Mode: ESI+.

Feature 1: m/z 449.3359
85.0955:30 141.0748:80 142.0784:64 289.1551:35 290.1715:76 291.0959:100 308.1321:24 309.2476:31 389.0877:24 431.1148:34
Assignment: Ion formula probably C26H45N2O4+. A better scan would help confirm this. Much of the strong signal is not assigned to this ion. Elutes at 29.5 min.

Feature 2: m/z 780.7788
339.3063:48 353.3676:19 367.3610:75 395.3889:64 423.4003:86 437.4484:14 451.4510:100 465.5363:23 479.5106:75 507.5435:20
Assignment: Ion formula probably C50H102NO4+. Elutes at 29.7 min.

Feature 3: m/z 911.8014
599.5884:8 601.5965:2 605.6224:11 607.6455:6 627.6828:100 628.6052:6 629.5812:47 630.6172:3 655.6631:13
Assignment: Ion formula C57H108NaO6+; adduct and structure open. A better scan would help confirm this. Elutes at 29.2 min.

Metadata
Source: Homo sapiens
Study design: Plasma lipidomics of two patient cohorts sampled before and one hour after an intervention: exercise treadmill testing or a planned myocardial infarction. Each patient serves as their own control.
Run details: extract: modified Folch chloroform/methanol; method: LC-MS positive mode, Orbitrap Velos, CSH column; material: plasma
Study: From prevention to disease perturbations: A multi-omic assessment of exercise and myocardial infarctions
